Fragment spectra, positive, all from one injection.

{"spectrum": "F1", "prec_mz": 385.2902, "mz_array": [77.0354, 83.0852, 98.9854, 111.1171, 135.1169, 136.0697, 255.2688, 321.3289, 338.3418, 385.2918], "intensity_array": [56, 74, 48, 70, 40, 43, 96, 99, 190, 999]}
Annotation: Low-mass fragments fit 135.1169 C10H15+, 111.1171 C8H15+, 83.0852 C6H11+. No confident formula. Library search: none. Elutes at 605 s.

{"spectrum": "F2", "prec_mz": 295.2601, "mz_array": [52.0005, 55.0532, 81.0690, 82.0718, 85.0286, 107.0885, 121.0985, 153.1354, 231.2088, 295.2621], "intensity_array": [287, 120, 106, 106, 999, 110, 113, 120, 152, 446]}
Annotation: Low-mass fragments fit 85.0286 C4H5O2+, 81.0690 C6H9+. No confident formula. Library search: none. Elutes at 704 s.

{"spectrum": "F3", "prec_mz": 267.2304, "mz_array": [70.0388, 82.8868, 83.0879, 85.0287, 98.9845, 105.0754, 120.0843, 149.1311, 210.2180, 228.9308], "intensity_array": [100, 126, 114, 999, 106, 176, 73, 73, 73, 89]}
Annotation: Tentative composition C17H31O2+. This scan alone may not settle the call. Elutes at 683 s.
Peak assignments: 85.0287 = C4H5O2+ (C13H26 lost)
Candidates for C17H30O2 [M+H]+, with the chance of each: Hydroprene, CCOC(=O)C=C(C)C=CCC(C)CCCC(C)C, p=0.38; none of these, p=0.62

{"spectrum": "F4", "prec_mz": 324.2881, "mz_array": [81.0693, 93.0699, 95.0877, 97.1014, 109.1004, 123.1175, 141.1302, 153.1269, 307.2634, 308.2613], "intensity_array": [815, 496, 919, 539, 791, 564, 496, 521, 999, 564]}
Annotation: The ion is C20H38NO2+. Elutes at 603 s.

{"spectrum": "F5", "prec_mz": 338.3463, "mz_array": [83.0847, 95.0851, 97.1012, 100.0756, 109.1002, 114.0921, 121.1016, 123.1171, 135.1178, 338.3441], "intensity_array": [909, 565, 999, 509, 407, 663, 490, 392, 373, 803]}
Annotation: Low-mass fragments fit 123.1171 C9H15+, 121.1016 C9H13+, 114.0921 C6H12NO+, 97.1012 C7H13+, 95.0851 C7H11+, 83.0847 C6H11+. No confident formula. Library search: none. Elutes at 627 s.

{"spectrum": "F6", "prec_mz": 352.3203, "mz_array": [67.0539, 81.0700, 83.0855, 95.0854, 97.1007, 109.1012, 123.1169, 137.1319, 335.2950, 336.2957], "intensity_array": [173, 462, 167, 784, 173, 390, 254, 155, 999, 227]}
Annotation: A weak lead: FA 22:3, C22H38O2, [M+NH4]+. Elutes at 631 s.
Peak assignments: 335.2950 = C22H39O2+ (NH3 lost); 137.1319 = C10H17+; 123.1169 = C9H15+; 109.1012 = C8H13+; 97.1007 = C7H13+; 95.0854 = C7H11+; 83.0855 = C6H11+; 81.0700 = C6H9+; 67.0539 = C5H7+

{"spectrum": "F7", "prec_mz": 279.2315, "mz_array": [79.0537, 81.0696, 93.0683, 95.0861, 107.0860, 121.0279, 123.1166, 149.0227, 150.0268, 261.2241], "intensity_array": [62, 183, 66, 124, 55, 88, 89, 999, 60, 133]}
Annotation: Tentative composition C18H31O2+. Much of the strong signal is not assigned to this ion. Elutes at 600 s.

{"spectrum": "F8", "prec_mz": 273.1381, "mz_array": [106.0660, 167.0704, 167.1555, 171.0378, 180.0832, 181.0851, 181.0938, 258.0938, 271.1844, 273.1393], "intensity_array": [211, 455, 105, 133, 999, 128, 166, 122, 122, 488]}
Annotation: Tentative composition C19H17N2+. Much of the strong signal is not assigned to this ion. Elutes at 817 s.

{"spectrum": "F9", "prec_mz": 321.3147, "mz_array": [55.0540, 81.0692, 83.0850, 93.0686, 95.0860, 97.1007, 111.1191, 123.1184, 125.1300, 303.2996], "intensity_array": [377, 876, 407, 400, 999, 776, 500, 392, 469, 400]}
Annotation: The ion is C22H41O+. Elutes at 689 s.

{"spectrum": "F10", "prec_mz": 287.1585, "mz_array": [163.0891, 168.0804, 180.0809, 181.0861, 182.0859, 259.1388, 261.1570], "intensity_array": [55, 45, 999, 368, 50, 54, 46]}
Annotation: Likely formula C17H22N2S ([M+H]+, ion C17H23N2S+). This scan alone may not settle the call. Elutes at 765 s.
Peak assignments: 180.0809 = C13H10N+ (C4H13NS lost); 168.0804 = C12H10N+ (C5H13NS lost)

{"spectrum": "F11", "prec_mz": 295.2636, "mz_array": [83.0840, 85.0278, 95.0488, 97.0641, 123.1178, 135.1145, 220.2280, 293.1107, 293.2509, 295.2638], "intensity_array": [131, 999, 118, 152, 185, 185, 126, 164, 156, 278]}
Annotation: Tentative composition C19H35O2+. Elutes at 699 s.
Peak assignments: 295.2638 = C19H35O2+ (precursor); 123.1178 = C9H15+ (C10H20O2 lost); 97.0641 = C6H9O+ (C13H26O lost); 95.0488 = C6H7O+; 85.0278 = C4H5O2+

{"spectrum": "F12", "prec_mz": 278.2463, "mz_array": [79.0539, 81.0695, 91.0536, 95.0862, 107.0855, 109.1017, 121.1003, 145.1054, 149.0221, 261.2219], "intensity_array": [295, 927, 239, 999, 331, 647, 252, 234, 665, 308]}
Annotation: Tentative composition C18H32NO+. Elutes at 603 s.
Peak assignments: 261.2219 = C18H29O+ (NH3 lost); 121.1003 = C9H13+ (C9H19NO lost); 109.1017 = C8H13+ (C10H19NO lost); 107.0855 = C8H11+ (C10H21NO lost); 95.0862 = C7H11+ (C11H21NO lost); 91.0536 = C7H7+ (C11H25NO lost); 81.0695 = C6H9+ (C12H23NO lost); 79.0539 = C6H7+ (C12H25NO lost)

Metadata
Source: Dictyotales
Mass spectrometer: UHPLC-ESI-MS qTof
Study design: Metabolomic profiles of a worldwide collection of brown algae of the order Dictyotales were acquired to link chemistry to phylogeny and environment. Runs are individual algal specimens plus methanol blanks.
Preparation in this study: Algal samples extracted, analysed by UHPLC-ESI-qTOF MS/MS.
Study: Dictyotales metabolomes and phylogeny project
